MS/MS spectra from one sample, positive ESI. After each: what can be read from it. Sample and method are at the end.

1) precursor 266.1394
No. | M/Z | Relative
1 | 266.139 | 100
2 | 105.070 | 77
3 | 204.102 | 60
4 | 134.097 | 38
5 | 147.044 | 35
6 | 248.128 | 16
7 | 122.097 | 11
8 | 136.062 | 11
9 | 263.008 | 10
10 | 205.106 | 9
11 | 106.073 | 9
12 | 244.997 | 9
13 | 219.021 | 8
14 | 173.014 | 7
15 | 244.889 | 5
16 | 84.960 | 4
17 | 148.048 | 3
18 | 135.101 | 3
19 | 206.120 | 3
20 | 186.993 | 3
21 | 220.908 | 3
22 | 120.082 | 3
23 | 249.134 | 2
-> Best ion formula, uncertain: C14H20NO4+. This scan alone may not settle the call. RT 0.7 min.
Assigned peaks: 266.139 C14H20NO4+ (precursor); 248.128 C14H18NO3+ (loss of H2O); 204.102 C12H14NO2+ (loss of C2H6O2); 147.044 C9H7O2+ (loss of C5H13NO2); 134.097 C9H12N+ (loss of C5H8O4); 122.097 C8H12N+ (loss of C6H8O4); 105.070 C8H9+ (loss of C6H11NO4)

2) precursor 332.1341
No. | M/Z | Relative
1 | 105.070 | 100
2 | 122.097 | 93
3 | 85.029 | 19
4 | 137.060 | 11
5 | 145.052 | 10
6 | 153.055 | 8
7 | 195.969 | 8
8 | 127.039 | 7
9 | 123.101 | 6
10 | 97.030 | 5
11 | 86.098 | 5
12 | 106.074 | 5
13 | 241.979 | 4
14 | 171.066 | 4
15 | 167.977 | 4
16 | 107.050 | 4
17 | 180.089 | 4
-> Ion formula C14H22NO8+; adduct and structure open. Likely class: Organooxygen compounds. This scan alone may not settle the call. RT 0.7 min.
Assigned peaks: 171.066 C8H11O4+ (loss of C6H11NO4); 167.977 C2H2NO8+ (loss of C12H20); 153.055 C8H9O3+ (loss of C6H13NO5); 137.060 C8H9O2+ (loss of C6H13NO6); 127.039 C6H7O3+; 105.070 C8H9+; 85.029 C4H5O2+

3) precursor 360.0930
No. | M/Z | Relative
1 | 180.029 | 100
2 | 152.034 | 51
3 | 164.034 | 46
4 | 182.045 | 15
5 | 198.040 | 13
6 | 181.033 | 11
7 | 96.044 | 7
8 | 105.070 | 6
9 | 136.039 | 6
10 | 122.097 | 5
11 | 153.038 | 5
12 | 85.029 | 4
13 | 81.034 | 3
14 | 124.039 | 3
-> Tentatively TRIBOA-glucoside, O=C1C(OC2OC(CO)C(O)C(O)C2O)Oc2cc(O)ccc2N1O or a related isomer (C14H17NO10, [M+H]+). RT 0.7 min.
Assigned peaks: 198.040 C8H8NO5+ (loss of C6H10O5); 182.045 C8H8NO4+ (loss of C6H10O6); 180.029 C8H6NO4+ (loss of C6H12O6); 164.034 C8H6NO3+ (loss of C6H12O7); 152.034 C7H6NO3+; 136.039 C7H6NO2+; 122.097 C8H12N+; 105.070 C8H9+; 96.044 C5H6NO+; 85.029 C4H5O2+
Ranked candidates for C14H17NO10 [M+H]+: TRIBOA-glucoside, O=C1C(OC2OC(CO)C(O)C(O)C2O)Oc2cc(O)ccc2N1O: 0.54; none of these: 0.46

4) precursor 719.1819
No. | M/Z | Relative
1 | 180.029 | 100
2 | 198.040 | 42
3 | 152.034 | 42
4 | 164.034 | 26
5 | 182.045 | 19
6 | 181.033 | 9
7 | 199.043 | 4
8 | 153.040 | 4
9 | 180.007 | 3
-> Best ion formula, uncertain: C28H35N2O20+. RT 0.8 min.
Assigned peaks: 198.040 C8H8NO5+; 182.045 C8H8NO4+; 180.029 C8H6NO4+; 164.034 C8H6NO3+; 152.034 C7H6NO3+
Ranked candidates for C14H17NO10 [2M+H]+: TRIBOA-glucoside, O=C1C(OC2OC(CO)C(O)C(O)C2O)Oc2cc(O)ccc2N1O: 0.30; none of these: 0.70

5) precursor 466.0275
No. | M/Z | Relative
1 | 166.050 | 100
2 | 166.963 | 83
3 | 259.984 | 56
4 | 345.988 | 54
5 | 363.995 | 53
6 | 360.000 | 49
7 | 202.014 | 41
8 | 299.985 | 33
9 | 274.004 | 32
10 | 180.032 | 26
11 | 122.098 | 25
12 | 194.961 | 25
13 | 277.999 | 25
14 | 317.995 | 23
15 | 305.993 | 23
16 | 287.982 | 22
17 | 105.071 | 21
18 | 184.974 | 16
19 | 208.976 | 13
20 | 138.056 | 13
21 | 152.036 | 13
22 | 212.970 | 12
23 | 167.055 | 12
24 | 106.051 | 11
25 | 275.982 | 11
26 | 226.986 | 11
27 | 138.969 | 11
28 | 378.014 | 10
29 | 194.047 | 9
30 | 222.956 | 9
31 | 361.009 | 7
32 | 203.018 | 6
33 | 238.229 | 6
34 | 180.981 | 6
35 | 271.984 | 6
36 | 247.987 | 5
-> Small ions: 106.051 C3H8NO3+, 105.071 C8H9+. RT 0.8 min.

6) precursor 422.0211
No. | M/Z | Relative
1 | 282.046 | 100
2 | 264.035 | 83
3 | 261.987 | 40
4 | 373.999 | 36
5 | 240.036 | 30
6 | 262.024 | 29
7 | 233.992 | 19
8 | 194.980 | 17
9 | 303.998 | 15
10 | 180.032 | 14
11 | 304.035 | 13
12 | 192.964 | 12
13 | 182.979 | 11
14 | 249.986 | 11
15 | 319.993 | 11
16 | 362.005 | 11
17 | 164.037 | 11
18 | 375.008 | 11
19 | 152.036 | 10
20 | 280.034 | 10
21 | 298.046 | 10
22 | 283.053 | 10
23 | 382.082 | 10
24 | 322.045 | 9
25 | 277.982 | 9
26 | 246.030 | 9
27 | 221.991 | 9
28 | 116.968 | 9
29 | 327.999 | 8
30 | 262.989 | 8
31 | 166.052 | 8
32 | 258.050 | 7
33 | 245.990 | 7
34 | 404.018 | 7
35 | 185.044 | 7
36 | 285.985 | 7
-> Reads as metal adduct ion. RT 0.9 min.

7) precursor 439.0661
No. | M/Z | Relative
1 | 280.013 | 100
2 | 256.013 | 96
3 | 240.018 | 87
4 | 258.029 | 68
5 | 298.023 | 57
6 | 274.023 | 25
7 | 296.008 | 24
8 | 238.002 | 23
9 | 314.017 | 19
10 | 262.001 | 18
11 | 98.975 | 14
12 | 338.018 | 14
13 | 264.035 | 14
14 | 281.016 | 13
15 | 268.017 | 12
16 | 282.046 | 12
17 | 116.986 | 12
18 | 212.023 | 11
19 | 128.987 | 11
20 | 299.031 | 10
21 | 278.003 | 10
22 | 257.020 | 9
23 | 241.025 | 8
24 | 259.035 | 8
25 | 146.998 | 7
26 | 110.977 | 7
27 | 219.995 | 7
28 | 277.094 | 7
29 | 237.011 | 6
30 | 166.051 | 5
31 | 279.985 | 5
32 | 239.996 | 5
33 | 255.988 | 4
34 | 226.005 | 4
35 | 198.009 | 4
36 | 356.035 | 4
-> Reads as iron adduct ion (FeC16H24O9Na+). RT 0.9 min.

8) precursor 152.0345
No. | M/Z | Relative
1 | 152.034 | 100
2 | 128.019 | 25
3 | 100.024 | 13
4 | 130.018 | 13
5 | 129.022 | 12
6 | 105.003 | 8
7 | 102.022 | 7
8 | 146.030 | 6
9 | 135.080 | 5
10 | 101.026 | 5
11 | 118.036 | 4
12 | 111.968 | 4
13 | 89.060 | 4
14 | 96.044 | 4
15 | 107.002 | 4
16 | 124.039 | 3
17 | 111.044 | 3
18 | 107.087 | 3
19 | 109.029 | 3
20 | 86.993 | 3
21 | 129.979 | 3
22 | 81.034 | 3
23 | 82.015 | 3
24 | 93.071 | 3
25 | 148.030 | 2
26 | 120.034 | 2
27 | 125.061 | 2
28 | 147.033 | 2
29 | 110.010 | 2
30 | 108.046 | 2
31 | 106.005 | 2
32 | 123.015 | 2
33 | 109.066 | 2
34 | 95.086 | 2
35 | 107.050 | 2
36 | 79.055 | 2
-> Ion formula C7H6NO3+; adduct and structure open. This scan alone may not settle the call. RT 1.1 min.

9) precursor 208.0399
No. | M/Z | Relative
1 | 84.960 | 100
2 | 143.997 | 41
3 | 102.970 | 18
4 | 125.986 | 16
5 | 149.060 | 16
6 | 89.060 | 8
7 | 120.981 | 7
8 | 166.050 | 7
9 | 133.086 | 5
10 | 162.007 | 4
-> Reads as calcium adduct ion (CaC7H10N3O2+). RT 1.1 min.

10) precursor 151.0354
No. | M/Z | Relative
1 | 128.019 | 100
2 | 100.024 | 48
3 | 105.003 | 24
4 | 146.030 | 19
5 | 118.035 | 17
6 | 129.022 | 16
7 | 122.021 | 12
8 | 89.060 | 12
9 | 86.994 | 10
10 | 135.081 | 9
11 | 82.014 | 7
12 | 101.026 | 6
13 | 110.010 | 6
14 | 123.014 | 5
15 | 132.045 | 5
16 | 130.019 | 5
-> Reads as magnesium adduct ion (MgC5H7N2O2+). RT 1.1 min.

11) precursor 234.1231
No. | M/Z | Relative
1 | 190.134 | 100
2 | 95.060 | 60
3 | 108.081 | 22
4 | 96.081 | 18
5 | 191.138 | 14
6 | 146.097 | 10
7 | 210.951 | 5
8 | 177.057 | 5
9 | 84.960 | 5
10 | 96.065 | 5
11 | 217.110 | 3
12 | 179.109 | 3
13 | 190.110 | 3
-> Best ion formula, uncertain: C12H16N3O2+. RT 1.2 min.
Assigned peaks: 190.134 C11H16N3+ (loss of CO2); 146.097 C10H12N+ (loss of C2H4N2O2); 108.081 C7H10N+ (loss of C5H6N2O2); 96.081 C6H10N+ (loss of C6H6N2O2); 95.060 C5H7N2+ (loss of C7H9NO2)
Ranked candidates for C12H15N3O2 [M+H]+: Cc1ccc(C)n1C(Cc1cnc[nH]1)C(=O)O: 0.41; Cc1cc(C(=O)O)c(C)n1CCc1cnc[nH]1: 0.09; none of these: 0.50

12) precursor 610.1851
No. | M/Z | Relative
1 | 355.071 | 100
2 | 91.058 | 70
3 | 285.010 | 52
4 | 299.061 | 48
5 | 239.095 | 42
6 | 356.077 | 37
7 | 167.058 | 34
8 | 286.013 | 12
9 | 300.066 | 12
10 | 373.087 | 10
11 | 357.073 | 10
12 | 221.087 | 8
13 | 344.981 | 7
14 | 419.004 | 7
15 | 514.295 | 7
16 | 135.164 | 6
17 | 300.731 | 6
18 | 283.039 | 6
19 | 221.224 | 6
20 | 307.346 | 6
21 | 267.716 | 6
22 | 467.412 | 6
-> Reads as siloxane background ion. RT 1.3 min.

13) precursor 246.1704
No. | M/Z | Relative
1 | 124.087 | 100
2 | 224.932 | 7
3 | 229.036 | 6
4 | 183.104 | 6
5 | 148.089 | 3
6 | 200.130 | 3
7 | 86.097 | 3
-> Best ion formula, uncertain: C12H24NO4+. The call may need more than this one scan. RT 1.5 min.

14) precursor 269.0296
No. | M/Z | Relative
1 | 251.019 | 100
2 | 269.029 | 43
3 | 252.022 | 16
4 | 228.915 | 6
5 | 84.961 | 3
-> Precursor loses H2O to 251.019. Ranked ion formulas (unconfirmed): C11H9O8+ (score 0.86, explains 32%). If right, neutral C11H8O8, [M+H]+. RT 1.5 min.

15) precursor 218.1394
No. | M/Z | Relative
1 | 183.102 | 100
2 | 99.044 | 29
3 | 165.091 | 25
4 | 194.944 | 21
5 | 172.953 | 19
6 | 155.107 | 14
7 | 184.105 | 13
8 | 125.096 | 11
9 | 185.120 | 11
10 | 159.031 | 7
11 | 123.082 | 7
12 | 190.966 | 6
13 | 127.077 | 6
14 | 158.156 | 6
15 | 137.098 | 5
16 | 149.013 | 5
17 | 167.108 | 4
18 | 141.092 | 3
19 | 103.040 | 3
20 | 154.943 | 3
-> Likely formula C10H16O4 ([M+NH4]+, ion C10H20NO4+). This scan alone may not settle the call. RT 1.5 min.
Assigned peaks: 183.102 C10H15O3+ (loss of H2O + NH3); 165.091 C10H13O2+ (loss of 2 H2O + NH3); 155.107 C9H15O2+ (loss of CH5NO2); 125.096 C8H13O+ (loss of C2H7NO3); 99.044 C5H7O2+ (loss of C5H13NO2)

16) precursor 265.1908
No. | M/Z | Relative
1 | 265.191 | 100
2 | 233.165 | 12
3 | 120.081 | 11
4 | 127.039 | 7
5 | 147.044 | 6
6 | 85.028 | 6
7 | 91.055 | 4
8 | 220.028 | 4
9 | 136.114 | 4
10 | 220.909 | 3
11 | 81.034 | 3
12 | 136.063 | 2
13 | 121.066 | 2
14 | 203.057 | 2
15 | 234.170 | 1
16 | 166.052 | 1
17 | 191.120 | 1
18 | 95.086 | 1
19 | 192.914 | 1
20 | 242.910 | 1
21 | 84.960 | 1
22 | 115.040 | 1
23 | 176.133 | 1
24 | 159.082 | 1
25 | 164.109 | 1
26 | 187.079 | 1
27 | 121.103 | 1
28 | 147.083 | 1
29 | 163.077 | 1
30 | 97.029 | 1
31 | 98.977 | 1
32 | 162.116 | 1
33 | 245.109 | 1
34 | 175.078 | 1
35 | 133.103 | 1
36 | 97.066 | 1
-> Best ion formula, uncertain: C15H25N2O2+. RT 1.5 min.
Assigned peaks: 265.191 C15H25N2O2+ (precursor); 233.165 C14H21N2O+ (loss of CH4O); 136.063 C7H8N2O+•; 120.081 C8H10N+ (loss of C7H15NO2); 97.066 C6H9O+ (loss of C9H16N2O); 97.029 C5H5O2+ (loss of C10H20N2); 95.086 C7H11+ (loss of C8H14N2O2); 91.055 C7H7+ (loss of C8H18N2O2); 85.028 C4H5O2+ (loss of C11H20N2); 81.034 C5H5O+ (loss of C10H20N2O)

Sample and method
Source: Zea mays
Acquired on: Q-Exactive
Preparation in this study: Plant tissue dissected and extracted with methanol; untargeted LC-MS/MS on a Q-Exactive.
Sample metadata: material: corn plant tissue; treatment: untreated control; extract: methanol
Study: Corn-Bacillus Interaction V
